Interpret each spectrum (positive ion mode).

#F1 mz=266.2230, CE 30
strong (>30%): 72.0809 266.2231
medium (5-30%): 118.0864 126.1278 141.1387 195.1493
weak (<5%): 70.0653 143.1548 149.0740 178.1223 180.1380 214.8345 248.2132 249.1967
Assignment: Best ion formula, uncertain: C15H28N3O+. Retention time: 422 s.
Annotated peaks: 70.0653 C4H8N+; 72.0809 C4H10N+; 126.1278 C8H16N+; 141.1387 C8H17N2+; 143.1548 C8H19N2+; 178.1223 C11H16NO+; 180.1380 C11H18NO+; 195.1493 C11H19N2O+; 249.1967 C15H25N2O+; 266.2231 C15H28N3O+ precursor

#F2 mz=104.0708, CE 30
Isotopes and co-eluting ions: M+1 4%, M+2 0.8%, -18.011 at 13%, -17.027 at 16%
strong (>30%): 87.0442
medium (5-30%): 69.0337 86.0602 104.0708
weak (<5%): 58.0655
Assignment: [M+H]+ of C4H9NO2, probably gamma-Aminobutyric acid, NCCCC(=O)O. Retention time: 458 s.
Ranked candidates for C4H9NO2 [M+H]+: 75% gamma-Aminobutyric acid, NCCCC(=O)O; 25% none of these
Annotated peaks: 58.0655 C3H8N+; 69.0337 C4H5O+; 86.0602 C4H8NO+; 87.0442 C4H7O2+; 104.0708 C4H10NO2+ precursor

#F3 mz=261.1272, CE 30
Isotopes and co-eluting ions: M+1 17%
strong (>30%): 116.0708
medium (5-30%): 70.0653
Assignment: Best ion formula, uncertain: C11H21N2O3S+. Class: Carboxylic acids and derivatives. Retention time: 459 s.
Annotated peaks: 70.0653 C4H8N+; 116.0708 C5H10NO2+

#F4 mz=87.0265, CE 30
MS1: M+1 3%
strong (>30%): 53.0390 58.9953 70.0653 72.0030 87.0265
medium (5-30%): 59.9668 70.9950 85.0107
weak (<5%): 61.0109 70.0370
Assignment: Mass differences fit C2H4 to 58.9953, H2S to 53.0390. Small ions: 53.0390 C4H5+. No confident formula. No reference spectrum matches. Retention time: 465 s.

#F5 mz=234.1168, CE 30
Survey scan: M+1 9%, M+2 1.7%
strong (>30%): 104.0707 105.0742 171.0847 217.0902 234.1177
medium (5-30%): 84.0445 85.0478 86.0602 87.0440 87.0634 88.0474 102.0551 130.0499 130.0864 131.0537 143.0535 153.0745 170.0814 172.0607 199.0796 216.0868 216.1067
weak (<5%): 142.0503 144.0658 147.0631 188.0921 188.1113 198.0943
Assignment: Ion formula C9H17N2O5+; adduct and structure open. What was isolated is the M+1 isotope of that ion. Retention time: 491 s.

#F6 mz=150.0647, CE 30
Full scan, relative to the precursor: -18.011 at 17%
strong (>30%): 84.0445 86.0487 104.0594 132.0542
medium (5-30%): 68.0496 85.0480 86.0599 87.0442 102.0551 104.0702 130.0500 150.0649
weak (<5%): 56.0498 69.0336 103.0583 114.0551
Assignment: Mass differences fit H2O to 132.0542, CH2O2 to 104.0594, CH2O2 + H2O to 86.0487. Small ions: 102.0551 C4H8NO2+, 87.0442 C4H7O2+, 86.0599 C4H8NO+, 84.0445 C4H6NO+, 68.0496 C4H6N+. No confident formula. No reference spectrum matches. Retention time: 519 s.

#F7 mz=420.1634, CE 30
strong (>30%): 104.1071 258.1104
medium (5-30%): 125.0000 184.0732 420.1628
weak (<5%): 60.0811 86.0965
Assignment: Mass differences fit C6H10O5 to 258.1104. Tentative formulas, best first: C19H27NNaO8+ (95% of fragment height). If right, neutral C19H27NO8, [M+Na]+. Under C19H27NNaO8+: assigned ions: 258.1104 C13H17NNaO3+, 184.0732 C10H11NNaO+, 104.1071 C5H14NO+, 86.0965 C5H12N+. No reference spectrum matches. Retention time: 562 s.

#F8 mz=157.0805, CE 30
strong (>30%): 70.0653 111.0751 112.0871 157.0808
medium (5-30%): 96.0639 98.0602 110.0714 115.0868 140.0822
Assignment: Best ion formula, uncertain: C6H10N3O2+. What was isolated is the M+1 isotope of that ion. Retention time: 566 s.

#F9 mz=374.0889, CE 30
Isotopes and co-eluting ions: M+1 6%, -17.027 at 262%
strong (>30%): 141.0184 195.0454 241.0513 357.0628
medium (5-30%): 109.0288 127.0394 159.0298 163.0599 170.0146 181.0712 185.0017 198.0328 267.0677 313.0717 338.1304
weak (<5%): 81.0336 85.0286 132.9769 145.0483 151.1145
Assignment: Mass differences fit NH3 to 357.0628. Small ions: 141.0184 C6H5O4+, 127.0394 C6H7O3+, 109.0288 C6H5O2+. No confident formula. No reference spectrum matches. Retention time: 596 s.

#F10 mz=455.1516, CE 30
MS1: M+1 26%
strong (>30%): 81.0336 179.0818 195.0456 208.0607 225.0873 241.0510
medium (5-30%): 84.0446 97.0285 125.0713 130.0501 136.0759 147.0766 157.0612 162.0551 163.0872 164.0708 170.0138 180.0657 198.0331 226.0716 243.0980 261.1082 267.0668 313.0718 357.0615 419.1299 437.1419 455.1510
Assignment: Best ion formula, uncertain: C16H27N2O13+. This ion alone may not settle the call. Retention time: 597 s.
Annotated peaks: 81.0336 C5H5O+; 84.0446 C4H6NO+; 97.0285 C5H5O2+; 125.0713 C6H9N2O+; 130.0501 C5H8NO3+; 136.0759 C8H10NO+; 147.0766 C5H11N2O3+; 157.0612 C6H9N2O3+; 162.0551 C9H8NO2+; 163.0872 C9H11N2O+; 164.0708 C9H10NO2+; 179.0818 C9H11N2O2+; 180.0657 C9H10NO3+; 208.0607 C10H10NO4+; 225.0873 C10H13N2O4+; 226.0716 C10H12NO5+; 243.0980 C10H15N2O5+; 261.1082 C10H17N2O6+; 419.1299 C16H23N2O11+; 437.1419 C16H25N2O12+; 455.1510 C16H27N2O13+ precursor

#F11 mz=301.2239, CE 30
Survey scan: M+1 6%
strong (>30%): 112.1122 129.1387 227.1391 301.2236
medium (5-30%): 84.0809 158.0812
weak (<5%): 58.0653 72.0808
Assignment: C14H29N4O3+; most likely C14H28N4O3 as [M+H]+. No structure assigned. Retention time: 607 s.
Ranked candidates for C14H28N4O3 [M+H]+: 15% NCCCNCCCCNCCCNC(=O)C=CC(=O)O (in silico); 85% none of these
Annotated peaks: 58.0653 C3H8N+; 72.0808 C4H10N+; 84.0809 C5H10N+; 112.1122 C7H14N+; 129.1387 C7H17N2+; 158.0812 C7H12NO3+; 227.1391 C11H19N2O3+; 301.2236 C14H29N4O3+ precursor

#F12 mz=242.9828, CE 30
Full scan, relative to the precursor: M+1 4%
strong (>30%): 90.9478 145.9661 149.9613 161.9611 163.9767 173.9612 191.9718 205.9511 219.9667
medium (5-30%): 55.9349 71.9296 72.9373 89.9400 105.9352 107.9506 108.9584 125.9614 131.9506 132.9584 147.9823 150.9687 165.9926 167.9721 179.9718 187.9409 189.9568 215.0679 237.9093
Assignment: Likely inorganic or metal-containing ion. Retention time: 658 s.

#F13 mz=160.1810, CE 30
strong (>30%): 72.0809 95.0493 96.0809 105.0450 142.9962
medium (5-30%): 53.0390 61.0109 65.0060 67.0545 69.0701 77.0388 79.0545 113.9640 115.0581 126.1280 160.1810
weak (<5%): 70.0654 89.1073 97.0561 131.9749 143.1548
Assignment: Ion formula C8H22N3+; adduct and structure open. Some main peaks are unassigned, so the spectrum may be mixed. The spectrum may be mixed. Retention time: 660 s.

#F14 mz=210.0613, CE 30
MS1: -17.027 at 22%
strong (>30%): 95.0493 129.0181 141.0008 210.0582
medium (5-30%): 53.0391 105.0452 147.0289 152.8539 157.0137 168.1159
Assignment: Small ions: 147.0289 C5H7O5+. No confident formula. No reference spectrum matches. Retention time: 664 s.

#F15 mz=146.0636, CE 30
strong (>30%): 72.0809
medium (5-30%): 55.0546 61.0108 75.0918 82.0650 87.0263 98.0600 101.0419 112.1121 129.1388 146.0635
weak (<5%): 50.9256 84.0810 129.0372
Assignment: C6H12NOS+; most likely C6H11NOS as [M+H]+. No structure assigned. Class: Sulfoxides. The spectrum may be mixed. Retention time: 778 s.
Ranked candidates for C6H11NOS [M+H]+: 53% 5-methylsulfinylpentyl nitrile, C[S+]([O-])CCCCC#N; 47% none of these
Annotated peaks: 55.0546 C4H7+; 61.0108 C2H5S+; 72.0809 C4H10N+; 82.0650 C5H8N+; 87.0263 C4H7S+; 98.0600 C5H8NO+; 101.0419 C5H9S+; 146.0635 C6H12NOS+ precursor

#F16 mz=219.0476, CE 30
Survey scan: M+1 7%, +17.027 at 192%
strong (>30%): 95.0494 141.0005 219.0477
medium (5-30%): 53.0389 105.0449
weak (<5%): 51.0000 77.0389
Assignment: [M+H]+ of C12H10O2S, probably Diphenylsulfone, O=S(=O)(c1ccccc1)c1ccccc1. Class: Benzene and substituted derivatives. Retention time: 900 s.
Ranked candidates for C12H10O2S [M+H]+: 90% Diphenylsulfone, O=S(=O)(c1ccccc1)c1ccccc1; 10% none of these
Annotated peaks: 53.0389 C4H5+; 95.0494 C6H7O+; 141.0005 C6H5O2S+ from *S(=O)(=O)c1ccccc1; 219.0477 C12H11O2S+ precursor

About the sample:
Species: Arabidopsis thaliana
Mass spectrometer: Thermo Q Exactive HF hybrid Orbitrap
Material: plant tissue
Method: HILIC amide, positive mode
Project: Arabidopsis Nit1 knockout metabolomics
